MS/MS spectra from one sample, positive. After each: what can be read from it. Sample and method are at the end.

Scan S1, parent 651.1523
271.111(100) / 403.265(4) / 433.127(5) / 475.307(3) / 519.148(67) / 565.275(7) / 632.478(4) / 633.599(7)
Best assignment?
Formula candidates: C27H32NaO17+ 0.52; C29H31O17+ 0.19. The first would be C27H32O17 as [M+Na]+. Observed at 87.3 min. CE 35.

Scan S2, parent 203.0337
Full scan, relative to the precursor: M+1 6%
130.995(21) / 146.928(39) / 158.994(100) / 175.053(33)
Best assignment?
Tentative composition C11H7O4+. This scan alone may not settle the call. Much of the strong signal is not assigned to this ion. Observed at 87.3 min. CE 35.

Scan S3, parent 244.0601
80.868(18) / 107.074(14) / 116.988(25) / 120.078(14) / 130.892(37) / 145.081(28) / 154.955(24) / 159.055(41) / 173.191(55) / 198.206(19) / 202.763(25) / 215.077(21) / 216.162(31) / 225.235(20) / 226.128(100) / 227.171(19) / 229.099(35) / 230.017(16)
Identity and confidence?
Tentative composition C13H10NO4+. This ion alone may not settle the call. Much of the strong signal is not assigned to this ion. Observed at 87.3 min. CE 35.

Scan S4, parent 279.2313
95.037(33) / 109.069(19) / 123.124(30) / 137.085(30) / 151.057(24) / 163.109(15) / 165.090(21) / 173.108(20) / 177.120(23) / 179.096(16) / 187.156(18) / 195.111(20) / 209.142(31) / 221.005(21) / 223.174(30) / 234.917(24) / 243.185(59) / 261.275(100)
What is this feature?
Tentative composition C18H31O2+. This scan alone may not settle the call. Much of the strong signal is not assigned to this ion. Observed at 87.8 min. CE 35.

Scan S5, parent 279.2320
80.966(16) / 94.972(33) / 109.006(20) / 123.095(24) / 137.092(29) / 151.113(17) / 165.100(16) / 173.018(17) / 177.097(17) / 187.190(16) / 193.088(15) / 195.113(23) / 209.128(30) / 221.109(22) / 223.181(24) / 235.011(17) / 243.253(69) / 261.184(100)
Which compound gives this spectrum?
Tentative composition C18H31O2+. This scan alone may not settle the call. Much of the strong signal is not assigned to this ion. Observed at 87.8 min. CE 35.

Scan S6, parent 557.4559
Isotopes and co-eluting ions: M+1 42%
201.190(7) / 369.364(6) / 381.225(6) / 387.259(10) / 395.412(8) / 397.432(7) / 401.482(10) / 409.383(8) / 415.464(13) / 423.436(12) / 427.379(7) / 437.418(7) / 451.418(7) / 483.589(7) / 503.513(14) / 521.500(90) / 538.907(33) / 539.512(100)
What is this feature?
Tentative composition C36H61O4+. Much of the strong signal is not assigned to this ion. Observed at 87.9 min. CE 35.

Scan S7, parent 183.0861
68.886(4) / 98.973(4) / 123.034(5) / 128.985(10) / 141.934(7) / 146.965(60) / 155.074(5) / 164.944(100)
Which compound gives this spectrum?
Likely siloxane background ion. This scan alone may not settle the call. Observed at 88.0 min. CE 35.

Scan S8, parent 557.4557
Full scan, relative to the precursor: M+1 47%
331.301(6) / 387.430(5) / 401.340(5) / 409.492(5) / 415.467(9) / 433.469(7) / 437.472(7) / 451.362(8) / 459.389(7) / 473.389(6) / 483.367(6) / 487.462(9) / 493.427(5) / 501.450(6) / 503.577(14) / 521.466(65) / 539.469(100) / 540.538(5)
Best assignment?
Tentative composition C36H61O4+. Much of the strong signal is not assigned to this ion. Observed at 88.1 min. CE 35.

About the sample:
Listed for the study as a whole: Petroselinum crispum, blank sample
Mass spectrometer: LTQ-FT (Thermo Fisher Scientific)
Sample: treatment: cultivation shelf grown, 15N labeled; cultivar: Paramount; tissue: shoot
Dataset: LC-MS analysis of parsley
Accession: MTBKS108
